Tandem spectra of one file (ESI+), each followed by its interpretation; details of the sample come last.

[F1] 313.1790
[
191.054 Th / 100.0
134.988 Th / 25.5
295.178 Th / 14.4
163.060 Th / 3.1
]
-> Ion formula C20H25O3+; adduct and structure open. This scan alone may not settle the call. Much of the strong signal is not assigned to this ion. Elutes at 13.9 min.

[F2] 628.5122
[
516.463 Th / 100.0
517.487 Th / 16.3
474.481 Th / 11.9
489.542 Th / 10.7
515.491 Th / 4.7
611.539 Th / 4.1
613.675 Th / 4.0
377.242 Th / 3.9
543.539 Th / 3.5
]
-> Tentative formulas, best first: C36H70NO7+ (48% of fragment height). Elutes at 13.9 min.

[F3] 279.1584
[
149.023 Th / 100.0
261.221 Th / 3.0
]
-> Likely formula C16H22O4 ([M+H]+, ion C16H23O4+). Elutes at 14.1 min.
Structure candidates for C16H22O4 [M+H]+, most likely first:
Dibutyl phthalate, CCCCOC(=O)c1ccccc1C(=O)OCCCC: 0.30
Diisobutyl phthalate, CC(C)COC(=O)c1ccccc1C(=O)OCC(C)C: 0.07
MEHP, CCCCC(CC)COC(=O)c1ccccc1C(=O)O: 0.05
something else: 0.58
Assigned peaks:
149.023 C8H5O3+

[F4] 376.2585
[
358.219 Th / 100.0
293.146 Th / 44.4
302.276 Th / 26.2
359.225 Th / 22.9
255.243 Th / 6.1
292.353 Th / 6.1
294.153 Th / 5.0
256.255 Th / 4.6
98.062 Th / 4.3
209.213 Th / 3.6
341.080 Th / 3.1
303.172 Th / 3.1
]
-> Tentative composition C21H34N3O3+. This scan alone may not settle the call. Much of the strong signal is not assigned to this ion. Elutes at 14.1 min.

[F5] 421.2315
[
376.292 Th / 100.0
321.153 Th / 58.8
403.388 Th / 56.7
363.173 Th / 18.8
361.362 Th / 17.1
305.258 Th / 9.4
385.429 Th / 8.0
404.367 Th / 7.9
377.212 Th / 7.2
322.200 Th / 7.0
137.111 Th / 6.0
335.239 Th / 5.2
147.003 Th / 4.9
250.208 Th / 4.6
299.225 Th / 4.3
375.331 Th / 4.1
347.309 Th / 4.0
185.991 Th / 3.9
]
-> Ion formula C18H39NaO7P+; adduct and structure open. This scan alone may not settle the call. Much of the strong signal is not assigned to this ion. Elutes at 14.2 min.

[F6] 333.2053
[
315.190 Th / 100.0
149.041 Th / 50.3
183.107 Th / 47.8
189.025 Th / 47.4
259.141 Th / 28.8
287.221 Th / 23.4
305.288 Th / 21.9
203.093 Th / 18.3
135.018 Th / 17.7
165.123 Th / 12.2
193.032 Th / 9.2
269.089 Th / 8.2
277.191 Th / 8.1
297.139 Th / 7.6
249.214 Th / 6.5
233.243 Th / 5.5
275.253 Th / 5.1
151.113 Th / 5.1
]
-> Ion formula C20H29O4+; adduct and structure open. This scan alone may not settle the call. Much of the strong signal is not assigned to this ion. Elutes at 14.2 min.

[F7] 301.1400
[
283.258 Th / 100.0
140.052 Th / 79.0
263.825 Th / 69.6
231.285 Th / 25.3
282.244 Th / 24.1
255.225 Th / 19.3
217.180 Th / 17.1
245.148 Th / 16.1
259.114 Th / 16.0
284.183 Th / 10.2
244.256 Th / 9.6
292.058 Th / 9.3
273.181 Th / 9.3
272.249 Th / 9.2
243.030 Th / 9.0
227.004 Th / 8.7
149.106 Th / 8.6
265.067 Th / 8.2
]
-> Tentative composition C16H22NaO4+. This scan alone may not settle the call. Much of the strong signal is not assigned to this ion. Elutes at 14.2 min.

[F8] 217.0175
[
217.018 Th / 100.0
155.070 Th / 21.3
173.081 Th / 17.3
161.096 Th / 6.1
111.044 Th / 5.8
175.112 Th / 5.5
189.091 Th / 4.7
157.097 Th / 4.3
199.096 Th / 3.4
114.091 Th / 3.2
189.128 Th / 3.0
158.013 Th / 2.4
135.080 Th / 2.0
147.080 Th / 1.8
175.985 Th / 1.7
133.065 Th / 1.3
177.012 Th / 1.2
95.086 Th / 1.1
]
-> By mass alone: 111.044 C6H7O2+. Elutes at 14.3 min.

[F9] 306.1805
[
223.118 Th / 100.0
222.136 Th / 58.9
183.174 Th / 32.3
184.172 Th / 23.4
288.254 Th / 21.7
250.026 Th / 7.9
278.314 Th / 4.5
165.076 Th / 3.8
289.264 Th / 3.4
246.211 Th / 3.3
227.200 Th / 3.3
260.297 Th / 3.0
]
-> Tentative composition C16H24N3O3+. This scan alone may not settle the call. Elutes at 14.4 min.

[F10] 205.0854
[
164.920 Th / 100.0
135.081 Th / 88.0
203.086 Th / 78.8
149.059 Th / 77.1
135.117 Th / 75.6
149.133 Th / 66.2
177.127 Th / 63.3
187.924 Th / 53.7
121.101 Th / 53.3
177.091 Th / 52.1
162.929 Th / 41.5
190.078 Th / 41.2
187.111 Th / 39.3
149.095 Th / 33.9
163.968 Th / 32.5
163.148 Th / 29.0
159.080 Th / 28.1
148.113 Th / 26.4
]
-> Tentative composition C12H13O3+. Elutes at 14.4 min.

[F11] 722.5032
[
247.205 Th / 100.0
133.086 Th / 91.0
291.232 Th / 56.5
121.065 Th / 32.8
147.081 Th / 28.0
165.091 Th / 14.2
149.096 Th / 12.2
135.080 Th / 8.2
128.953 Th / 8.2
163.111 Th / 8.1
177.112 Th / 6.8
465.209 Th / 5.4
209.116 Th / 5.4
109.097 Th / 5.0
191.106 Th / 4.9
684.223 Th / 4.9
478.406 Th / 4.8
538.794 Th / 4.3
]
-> Tentatively CCCCCCCCCc1ccc(OCCOCCOCCOCCOCCOCCOCCOCCOCCOCCOCCO)cc1 or a related isomer (C37H68O12, [M+NH4]+). Class: Phenol ethers. Elutes at 14.5 min.
Structure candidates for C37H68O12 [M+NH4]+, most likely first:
CCCCCCCCCc1ccc(OCCOCCOCCOCCOCCOCCOCCOCCOCCOCCOCCO)cc1: 0.39
CCCCCCC(C)(C)c1ccc(OCCOCCOCCOCCOCCOCCOCCOCCOCCOCCOCCO)cc1: 0.05
CCC(C)CCC(CC)c1ccc(OCCOCCOCCOCCOCCOCCOCCOCCOCCOCCOCCO)cc1: 0.05
CCCCCC(C)(CC)c1ccc(OCCOCCOCCOCCOCCOCCOCCOCCOCCOCCOCCO)cc1: 0.04
something else: 0.47
Assigned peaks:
121.065 C8H9O+
133.086 C6H13O3+
135.080 C9H11O+
147.081 C10H11O+
149.096 C10H13O+
163.111 C11H15O+
165.091 C10H13O2+
177.112 C8H17O4+
191.106 C12H15O2+
247.205 C17H27O+
291.232 C19H31O2+

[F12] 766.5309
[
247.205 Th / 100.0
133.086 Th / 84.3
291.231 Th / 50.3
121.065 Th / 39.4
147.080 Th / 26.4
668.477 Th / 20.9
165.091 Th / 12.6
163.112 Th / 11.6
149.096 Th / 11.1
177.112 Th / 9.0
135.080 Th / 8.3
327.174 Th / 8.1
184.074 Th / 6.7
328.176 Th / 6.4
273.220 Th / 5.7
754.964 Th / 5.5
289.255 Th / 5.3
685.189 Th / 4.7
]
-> Tentatively CCCCCCCCCc1ccc(OCCOCCOCCOCCOCCOCCOCCOCCOCCOCCOCCOCCO)cc1 or a related isomer (C39H72O13, [M+NH4]+). Class: Phenol ethers. Elutes at 14.6 min.
Structure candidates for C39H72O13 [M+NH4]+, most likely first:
CCCCCCCCCc1ccc(OCCOCCOCCOCCOCCOCCOCCOCCOCCOCCOCCOCCO)cc1: 0.36
CCC(C)CCC(CC)c1ccc(OCCOCCOCCOCCOCCOCCOCCOCCOCCOCCOCCOCCO)cc1: 0.04
CCCCCCC(C)(C)c1ccc(OCCOCCOCCOCCOCCOCCOCCOCCOCCOCCOCCOCCO)cc1: 0.03
something else: 0.57
Assigned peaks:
121.065 C8H9O+
133.086 C6H13O3+
135.080 C9H11O+
147.080 C10H11O+
149.096 C10H13O+
163.112 C11H15O+
165.091 C10H13O2+
177.112 C8H17O4+
247.205 C17H27O+
273.220 C19H29O+
291.231 C19H31O2+
327.174 C24H23O+
328.176 C16H26NO6+

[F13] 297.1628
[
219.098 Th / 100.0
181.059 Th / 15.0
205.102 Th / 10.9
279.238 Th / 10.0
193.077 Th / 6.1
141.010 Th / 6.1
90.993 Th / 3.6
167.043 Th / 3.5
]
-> Ion formula C23H21+; adduct and structure open. This scan alone may not settle the call. Much of the strong signal is not assigned to this ion. Elutes at 14.7 min.

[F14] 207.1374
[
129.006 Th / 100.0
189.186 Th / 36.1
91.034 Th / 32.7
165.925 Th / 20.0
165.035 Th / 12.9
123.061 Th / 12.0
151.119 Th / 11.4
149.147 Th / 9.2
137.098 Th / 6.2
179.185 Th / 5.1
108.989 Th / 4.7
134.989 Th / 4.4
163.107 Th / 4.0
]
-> Ion formula C13H19O2+; adduct and structure open. This scan alone may not settle the call. Much of the strong signal is not assigned to this ion. Elutes at 14.7 min.

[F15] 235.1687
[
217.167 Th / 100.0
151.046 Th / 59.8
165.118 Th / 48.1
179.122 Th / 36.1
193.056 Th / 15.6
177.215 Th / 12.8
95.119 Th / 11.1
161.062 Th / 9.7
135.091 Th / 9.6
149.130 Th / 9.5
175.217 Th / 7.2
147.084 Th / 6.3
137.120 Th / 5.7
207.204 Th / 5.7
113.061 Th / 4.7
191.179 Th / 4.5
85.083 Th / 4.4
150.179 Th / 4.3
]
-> Ion formula C15H23O2+; adduct and structure open. This scan alone may not settle the call. Much of the strong signal is not assigned to this ion. Elutes at 14.8 min.

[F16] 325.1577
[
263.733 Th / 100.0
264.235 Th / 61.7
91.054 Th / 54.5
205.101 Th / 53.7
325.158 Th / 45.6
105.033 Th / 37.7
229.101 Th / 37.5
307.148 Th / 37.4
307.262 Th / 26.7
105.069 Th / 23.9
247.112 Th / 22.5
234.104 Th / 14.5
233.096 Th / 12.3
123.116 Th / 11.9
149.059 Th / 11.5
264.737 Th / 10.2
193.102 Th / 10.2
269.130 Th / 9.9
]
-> Tentative composition C24H21O+. Elutes at 14.9 min.
Assigned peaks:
91.054 C7H7+
105.033 C7H5O+
105.069 C8H9+
193.102 C15H13+
205.101 C16H13+
229.101 C18H13+ loss of C6H8O
233.096 C17H13O+ loss of C7H8
234.104 C17H14O+•
247.112 C18H15O+ loss of C6H6
307.148 C24H19+ loss of H2O
325.158 precursor

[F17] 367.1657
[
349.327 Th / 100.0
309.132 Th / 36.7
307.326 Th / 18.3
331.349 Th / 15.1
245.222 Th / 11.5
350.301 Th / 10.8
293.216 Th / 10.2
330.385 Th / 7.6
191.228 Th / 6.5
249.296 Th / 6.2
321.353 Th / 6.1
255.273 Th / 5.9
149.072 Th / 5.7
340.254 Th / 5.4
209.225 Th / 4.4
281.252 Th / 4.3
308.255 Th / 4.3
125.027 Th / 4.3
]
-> Tentative composition C22H19N6+. This scan alone may not settle the call. Much of the strong signal is not assigned to this ion. Elutes at 14.9 min.

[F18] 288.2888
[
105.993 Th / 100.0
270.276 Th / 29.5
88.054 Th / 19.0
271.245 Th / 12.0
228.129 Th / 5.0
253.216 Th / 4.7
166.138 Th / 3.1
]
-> Ion formula C17H38NO2+; adduct and structure open. Elutes at 15.0 min.

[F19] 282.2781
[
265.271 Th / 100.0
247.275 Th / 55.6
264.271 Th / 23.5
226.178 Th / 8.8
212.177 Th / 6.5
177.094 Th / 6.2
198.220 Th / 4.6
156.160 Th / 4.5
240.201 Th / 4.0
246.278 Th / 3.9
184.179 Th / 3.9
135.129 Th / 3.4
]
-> Tentative composition C18H36NO+. Much of the strong signal is not assigned to this ion. Elutes at 15.0 min.

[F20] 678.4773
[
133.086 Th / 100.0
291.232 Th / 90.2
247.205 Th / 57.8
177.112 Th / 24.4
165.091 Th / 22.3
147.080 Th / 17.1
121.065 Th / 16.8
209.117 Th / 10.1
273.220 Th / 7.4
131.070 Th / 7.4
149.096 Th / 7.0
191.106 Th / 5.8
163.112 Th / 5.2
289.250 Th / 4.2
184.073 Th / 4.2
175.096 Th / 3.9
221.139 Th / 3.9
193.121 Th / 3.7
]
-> Tentatively CCCCCCCCCc1ccc(OCCOCCOCCOCCOCCOCCOCCOCCOCCOCCO)cc1 or a related isomer (C35H64O11, [M+NH4]+). Class: Phenol ethers. Elutes at 15.0 min.
Structure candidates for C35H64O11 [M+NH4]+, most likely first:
CCCCCCCCCc1ccc(OCCOCCOCCOCCOCCOCCOCCOCCOCCOCCO)cc1: 0.34
CC(C)CC(C)CC(C)c1ccc(OCCOCCOCCOCCOCCOCCOCCOCCOCCOCCO)cc1: 0.06
CCC(C)CCC(CC)c1ccc(OCCOCCOCCOCCOCCOCCOCCOCCOCCOCCO)cc1: 0.06
CCCCCCC(C)(C)c1ccc(OCCOCCOCCOCCOCCOCCOCCOCCOCCOCCO)cc1: 0.04
CC(C)CCCCCCc1ccc(OCCOCCOCCOCCOCCOCCOCCOCCOCCOCCO)cc1: 0.03
something else: 0.47
Assigned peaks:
121.065 C8H9O+
131.070 C6H11O3+
133.086 C6H13O3+
147.080 C10H11O+
149.096 C10H13O+
163.112 C11H15O+
165.091 C10H13O2+
177.112 C8H17O4+
191.106 C12H15O2+
209.117 C12H17O3+
247.205 C17H27O+
273.220 C19H29O+
291.232 C19H31O2+

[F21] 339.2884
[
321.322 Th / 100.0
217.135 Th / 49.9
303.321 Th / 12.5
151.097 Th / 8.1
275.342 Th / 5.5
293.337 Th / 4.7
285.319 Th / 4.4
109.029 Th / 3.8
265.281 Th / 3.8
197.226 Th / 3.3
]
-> Ion formula C21H39O3+; adduct and structure open. This scan alone may not settle the call. Much of the strong signal is not assigned to this ion. Elutes at 15.1 min.

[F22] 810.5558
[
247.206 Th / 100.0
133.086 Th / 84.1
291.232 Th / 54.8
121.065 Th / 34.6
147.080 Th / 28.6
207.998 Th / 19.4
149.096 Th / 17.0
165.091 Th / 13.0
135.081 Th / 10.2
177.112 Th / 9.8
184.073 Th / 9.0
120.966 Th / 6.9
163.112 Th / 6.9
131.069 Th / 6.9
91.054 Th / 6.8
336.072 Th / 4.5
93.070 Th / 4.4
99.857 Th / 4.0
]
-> Tentatively CCCCCCCCCc1ccc(OCCOCCOCCOCCOCCOCCOCCOCCOCCOCCOCCOCCOCCO)cc1 or a related isomer (C41H76O14, [M+NH4]+). Class: Phenol ethers. Elutes at 15.2 min.
Structure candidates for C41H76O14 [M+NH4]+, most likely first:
CCCCCCCCCc1ccc(OCCOCCOCCOCCOCCOCCOCCOCCOCCOCCOCCOCCOCCO)cc1: 0.38
CCC(C)CCC(CC)c1ccc(OCCOCCOCCOCCOCCOCCOCCOCCOCCOCCOCCOCCOCCO)cc1: 0.06
CCCCCCC(C)(C)c1ccc(OCCOCCOCCOCCOCCOCCOCCOCCOCCOCCOCCOCCOCCO)cc1: 0.05
CCCCCC(C)(CC)c1ccc(OCCOCCOCCOCCOCCOCCOCCOCCOCCOCCOCCOCCOCCO)cc1: 0.04
something else: 0.47
Assigned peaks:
91.054 C7H7+
93.070 C7H9+
121.065 C8H9O+
131.069 C6H11O3+
133.086 C6H13O3+
135.081 C9H11O+
147.080 C10H11O+
149.096 C10H13O+
163.112 C11H15O+
165.091 C10H13O2+
177.112 C8H17O4+
247.206 C17H27O+
291.232 C19H31O2+
336.072 C15H14NO8+

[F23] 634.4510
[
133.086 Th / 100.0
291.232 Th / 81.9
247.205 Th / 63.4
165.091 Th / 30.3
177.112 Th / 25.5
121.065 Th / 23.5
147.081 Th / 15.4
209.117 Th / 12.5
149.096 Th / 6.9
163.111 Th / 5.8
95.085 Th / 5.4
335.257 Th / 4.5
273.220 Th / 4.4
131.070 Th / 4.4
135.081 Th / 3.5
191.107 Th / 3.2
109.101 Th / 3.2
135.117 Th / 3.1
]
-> [M+NH4]+ of C33H60O10; best candidate, uncertain: Nonoxynol-9, CCCCCCCCCc1ccc(OCCOCCOCCOCCOCCOCCOCCOCCOCCO)cc1. Class: Phenol ethers. Elutes at 15.2 min.
Structure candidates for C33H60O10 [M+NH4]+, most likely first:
Nonoxynol-9, CCCCCCCCCc1ccc(OCCOCCOCCOCCOCCOCCOCCOCCOCCO)cc1: 0.66
CCC(C)CC(C)(CC)c1ccc(OCCOCCOCCOCCOCCOCCOCCOCCOCCO)cc1: 0.06
CCC(C)CCC(CC)c1ccc(OCCOCCOCCOCCOCCOCCOCCOCCOCCO)cc1: 0.05
CCCCCCC(C)(C)c1ccc(OCCOCCOCCOCCOCCOCCOCCOCCOCCO)cc1: 0.04
something else: 0.19
Assigned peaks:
95.085 C7H11+
121.065 C8H9O+
131.070 C6H11O3+
133.086 C6H13O3+
147.081 C10H11O+
149.096 C10H13O+
163.111 C11H15O+
165.091 C10H13O2+
177.112 C8H17O4+
209.117 C12H17O3+
247.205 C17H27O+
273.220 C19H29O+
291.232 C19H31O2+
335.257 C21H35O3+

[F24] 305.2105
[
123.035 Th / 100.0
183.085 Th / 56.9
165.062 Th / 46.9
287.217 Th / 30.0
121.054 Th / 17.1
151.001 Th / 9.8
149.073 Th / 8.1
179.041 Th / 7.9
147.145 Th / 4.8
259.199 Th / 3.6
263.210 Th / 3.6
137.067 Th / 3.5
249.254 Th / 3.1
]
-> Ion formula C19H29O3+; adduct and structure open. This scan alone may not settle the call. Much of the strong signal is not assigned to this ion. Elutes at 15.3 min.

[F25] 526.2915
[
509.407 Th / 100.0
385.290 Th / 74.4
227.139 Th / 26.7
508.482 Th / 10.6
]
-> Tentative composition C27H45NO7P+. This scan alone may not settle the call. Much of the strong signal is not assigned to this ion. Elutes at 15.3 min.

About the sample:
Sample origin: Homo sapiens
MS platform: LTQ Orbitrap Velos
Method: lipidomics, positive mode
Treatment: MERS-CoV delta4b mutant infection
Time: 0 hours
Material: Calu-3 2B4 cells
Study: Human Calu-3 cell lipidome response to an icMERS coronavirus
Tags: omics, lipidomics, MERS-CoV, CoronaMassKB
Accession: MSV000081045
